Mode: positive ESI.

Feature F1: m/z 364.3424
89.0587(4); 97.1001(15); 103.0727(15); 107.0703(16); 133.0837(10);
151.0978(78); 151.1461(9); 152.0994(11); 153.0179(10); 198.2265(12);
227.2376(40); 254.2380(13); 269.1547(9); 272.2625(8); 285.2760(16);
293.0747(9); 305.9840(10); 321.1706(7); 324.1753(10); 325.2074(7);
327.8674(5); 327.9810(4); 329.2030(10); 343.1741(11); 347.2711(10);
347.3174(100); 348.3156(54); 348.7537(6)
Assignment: Best ion formula, uncertain: C20H46NO4+. This ion alone may not settle the call. Eluted at 444 s.
Peak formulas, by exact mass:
m/z 97.1001 C7H13+
m/z 107.0703 C4H11O3+
m/z 151.0978 C6H15O4+
m/z 285.2760 C18H37O2+ (C2H9NO2 lost)
m/z 347.3174 C20H43O4+ (NH3 lost)

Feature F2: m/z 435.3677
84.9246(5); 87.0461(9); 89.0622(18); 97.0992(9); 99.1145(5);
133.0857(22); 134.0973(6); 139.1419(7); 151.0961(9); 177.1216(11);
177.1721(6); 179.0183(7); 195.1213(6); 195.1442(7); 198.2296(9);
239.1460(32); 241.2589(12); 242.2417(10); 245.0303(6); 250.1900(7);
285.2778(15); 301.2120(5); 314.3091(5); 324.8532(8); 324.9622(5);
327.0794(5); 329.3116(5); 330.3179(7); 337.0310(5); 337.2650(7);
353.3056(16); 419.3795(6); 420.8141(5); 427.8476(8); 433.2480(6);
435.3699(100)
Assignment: Best ion formula, uncertain: C24H51O6+. Eluted at 442 s.

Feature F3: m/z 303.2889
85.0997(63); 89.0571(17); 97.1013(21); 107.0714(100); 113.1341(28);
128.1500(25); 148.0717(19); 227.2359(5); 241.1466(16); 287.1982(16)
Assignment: By mass alone: 113.1341 C8H17+, 97.1013 C7H13+, 85.0997 C6H13+. Tentative formulas, best first: C18H39O3+ (58% of fragment height). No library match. Eluted at 445 s.

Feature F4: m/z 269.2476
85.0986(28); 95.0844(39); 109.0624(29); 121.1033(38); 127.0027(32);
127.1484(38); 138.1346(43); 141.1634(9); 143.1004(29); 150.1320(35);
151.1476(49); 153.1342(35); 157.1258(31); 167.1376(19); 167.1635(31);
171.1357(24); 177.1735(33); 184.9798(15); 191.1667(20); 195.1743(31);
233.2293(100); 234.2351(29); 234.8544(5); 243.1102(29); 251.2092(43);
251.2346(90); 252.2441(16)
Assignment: Likely formula C17H32O2 ([M+H]+, ion C17H33O2+). Much of the strong signal is not assigned to this ion. Eluted at 446 s.

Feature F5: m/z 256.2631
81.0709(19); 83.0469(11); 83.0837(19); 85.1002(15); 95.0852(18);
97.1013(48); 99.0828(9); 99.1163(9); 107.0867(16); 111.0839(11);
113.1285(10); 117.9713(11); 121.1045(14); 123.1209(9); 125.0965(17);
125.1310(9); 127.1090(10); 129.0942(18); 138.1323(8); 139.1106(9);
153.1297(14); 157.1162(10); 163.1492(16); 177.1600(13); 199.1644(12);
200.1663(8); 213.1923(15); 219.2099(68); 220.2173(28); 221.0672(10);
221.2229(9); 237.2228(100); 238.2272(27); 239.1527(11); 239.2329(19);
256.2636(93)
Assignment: Best ion formula, uncertain: C16H34NO+. A better scan would help confirm this. Eluted at 427 s.

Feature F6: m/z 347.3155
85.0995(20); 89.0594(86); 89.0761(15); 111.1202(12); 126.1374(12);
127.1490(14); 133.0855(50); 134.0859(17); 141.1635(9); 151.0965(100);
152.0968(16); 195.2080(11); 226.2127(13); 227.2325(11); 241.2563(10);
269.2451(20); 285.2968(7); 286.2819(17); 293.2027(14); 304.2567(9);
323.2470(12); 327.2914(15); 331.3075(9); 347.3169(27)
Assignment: Likely formula C20H42O4 ([M+H]+, ion C20H43O4+). Eluted at 444 s.
Peak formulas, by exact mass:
m/z 85.0995 C6H13+
m/z 127.1490 C9H19+
m/z 141.1635 C10H21+
m/z 151.0965 C6H15O4+
m/z 269.2451 C17H33O2+ (C3H10O2 lost)
m/z 347.3169 precursor
Chance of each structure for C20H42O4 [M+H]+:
2-[2-(2-tetradecoxyethoxy)ethoxy]ethanol, CCCCCCCCCCCCCCOCCOCCOCCO, p=0.47
1-[2-[2-(2-hexoxyethoxy)ethoxy]ethoxy]octane, CCCCCCCCOCCOCCOCCOCCCCCC, p=0.03
other, p=0.50

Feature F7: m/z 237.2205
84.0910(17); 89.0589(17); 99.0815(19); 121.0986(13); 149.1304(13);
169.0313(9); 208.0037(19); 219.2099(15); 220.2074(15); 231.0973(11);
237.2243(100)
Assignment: Ion formula C16H29O+; adduct and structure open. A better scan would help confirm this. Eluted at 433 s.

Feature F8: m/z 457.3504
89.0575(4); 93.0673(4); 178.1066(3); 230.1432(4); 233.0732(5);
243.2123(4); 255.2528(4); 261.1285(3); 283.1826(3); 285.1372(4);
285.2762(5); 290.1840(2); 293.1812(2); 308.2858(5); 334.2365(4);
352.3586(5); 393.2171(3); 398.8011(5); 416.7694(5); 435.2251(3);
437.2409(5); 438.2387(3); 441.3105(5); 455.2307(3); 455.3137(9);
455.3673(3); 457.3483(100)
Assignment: Best ion formula, uncertain: C24H50NaO6+. This ion alone may not settle the call. Eluted at 428 s.

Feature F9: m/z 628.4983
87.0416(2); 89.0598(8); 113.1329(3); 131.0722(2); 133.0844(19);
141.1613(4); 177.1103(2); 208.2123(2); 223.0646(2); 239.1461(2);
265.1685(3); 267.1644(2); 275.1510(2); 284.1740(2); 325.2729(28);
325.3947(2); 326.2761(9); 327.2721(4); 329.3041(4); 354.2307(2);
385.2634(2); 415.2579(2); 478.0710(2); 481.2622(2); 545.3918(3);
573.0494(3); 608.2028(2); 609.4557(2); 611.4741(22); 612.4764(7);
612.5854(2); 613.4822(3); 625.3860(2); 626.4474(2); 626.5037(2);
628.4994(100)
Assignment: [M+NH4]+ of C32H66O10; probably CCCCCCCCCCCCCCOCCOCCOCCOCCOCCOCCOCCOCCOCCO or a near isomer. Eluted at 438 s.
Peak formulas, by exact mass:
m/z 89.0598 C4H9O2+
m/z 113.1329 C8H17+
m/z 131.0722 C6H11O3+
m/z 133.0844 C6H13O3+
m/z 177.1103 C8H17O4+
m/z 239.1461 C17H19O+
m/z 275.1510 C13H23O6+
m/z 284.1740 C11H26NO7+
m/z 325.2729 C20H37O3+
m/z 327.2721 C23H35O+
m/z 329.3041 C20H41O3+
m/z 415.2579 C18H39O10+
m/z 611.4741 C32H67O10+ (NH3 lost)
m/z 628.4994 precursor
Chance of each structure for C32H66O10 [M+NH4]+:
CCCCCCCCCCCCCCOCCOCCOCCOCCOCCOCCOCCOCCOCCO, p=0.71
other, p=0.29

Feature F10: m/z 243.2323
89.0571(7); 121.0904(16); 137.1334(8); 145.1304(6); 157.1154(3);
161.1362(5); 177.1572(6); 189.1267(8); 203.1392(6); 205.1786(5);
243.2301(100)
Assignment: Best ion formula, uncertain: C15H31O2+. A better scan would help confirm this. Eluted at 440 s.

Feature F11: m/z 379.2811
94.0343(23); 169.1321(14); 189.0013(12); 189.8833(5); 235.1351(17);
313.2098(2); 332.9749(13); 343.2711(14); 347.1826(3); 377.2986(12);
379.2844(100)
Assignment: Ion formula C21H40NaO4+; adduct and structure open. This ion alone may not settle the call. Eluted at 444 s.

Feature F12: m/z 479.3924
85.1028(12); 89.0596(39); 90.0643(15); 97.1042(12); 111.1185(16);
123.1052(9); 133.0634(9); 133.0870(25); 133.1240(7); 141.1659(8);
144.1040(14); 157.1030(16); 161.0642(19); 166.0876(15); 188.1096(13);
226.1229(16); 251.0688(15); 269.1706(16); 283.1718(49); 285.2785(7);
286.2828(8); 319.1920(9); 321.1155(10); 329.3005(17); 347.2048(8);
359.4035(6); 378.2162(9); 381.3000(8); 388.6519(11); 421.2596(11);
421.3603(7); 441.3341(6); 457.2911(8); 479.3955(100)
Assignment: Best ion formula, uncertain: C26H55O7+. A better scan would help confirm this. Eluted at 430 s.

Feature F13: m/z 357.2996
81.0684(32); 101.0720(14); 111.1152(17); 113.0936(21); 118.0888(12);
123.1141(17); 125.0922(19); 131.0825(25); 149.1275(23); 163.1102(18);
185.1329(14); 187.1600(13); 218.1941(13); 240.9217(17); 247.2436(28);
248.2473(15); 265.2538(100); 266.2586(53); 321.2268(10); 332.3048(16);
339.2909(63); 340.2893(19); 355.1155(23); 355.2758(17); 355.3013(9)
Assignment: Likely formula C21H40O4 ([M+H]+, ion C21H41O4+). Eluted at 443 s.
Peak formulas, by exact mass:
m/z 81.0684 C6H9+
m/z 111.1152 C8H15+
m/z 163.1102 C11H15O+
m/z 185.1329 C14H17+
m/z 247.2436 C18H31+
m/z 265.2538 C18H33O+ (C3H8O3 lost)
m/z 339.2909 C21H39O3+ (H2O lost)

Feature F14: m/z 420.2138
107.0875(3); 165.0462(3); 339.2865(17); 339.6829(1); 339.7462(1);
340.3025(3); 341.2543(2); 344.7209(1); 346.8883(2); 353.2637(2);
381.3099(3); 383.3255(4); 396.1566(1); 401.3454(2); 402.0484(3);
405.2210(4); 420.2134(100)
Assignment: Best ion formula, uncertain: C24H31NNaO4+. This ion alone may not settle the call. Eluted at 426 s.

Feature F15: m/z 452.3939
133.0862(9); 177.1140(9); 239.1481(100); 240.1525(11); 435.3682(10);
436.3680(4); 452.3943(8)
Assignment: Tentatively CCCCCCCCCCCCCCOCCOCCOCCOCCOCCO or a related isomer (C24H50O6, [M+NH4]+). Eluted at 436 s.
Peak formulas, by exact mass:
m/z 239.1481 C10H23O6+
m/z 435.3682 C24H51O6+ (NH3 lost)
m/z 436.3680 C23H50NO6+ (CH4 lost)
m/z 452.3943 precursor
Chance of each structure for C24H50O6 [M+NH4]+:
CCCCCCCCCCCCCCOCCOCCOCCOCCOCCO, p=0.43
CCCCCCCCCCCCC(C)OCCOCCOCCOCCOCCO (in silico), p=0.05
other, p=0.52

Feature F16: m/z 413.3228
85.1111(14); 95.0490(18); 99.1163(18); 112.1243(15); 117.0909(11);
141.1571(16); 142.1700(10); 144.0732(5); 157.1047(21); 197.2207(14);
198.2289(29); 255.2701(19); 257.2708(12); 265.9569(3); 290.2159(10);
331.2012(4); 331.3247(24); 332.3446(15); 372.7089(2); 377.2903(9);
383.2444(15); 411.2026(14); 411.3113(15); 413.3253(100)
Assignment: Best ion formula, uncertain: C22H46NaO5+. This ion alone may not settle the call. Eluted at 446 s.

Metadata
Sample origin: Homo sapiens
Instrument: maXis
Study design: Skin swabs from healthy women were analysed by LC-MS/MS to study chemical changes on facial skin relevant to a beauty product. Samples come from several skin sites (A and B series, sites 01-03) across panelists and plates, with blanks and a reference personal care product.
Method: C18 reverse phase, ESI positive, maXis
Material: facial skin swab
Extract: ethanol-water 1:1
Clinical group: healthy
Study: Shiseido skin samples
MassIVE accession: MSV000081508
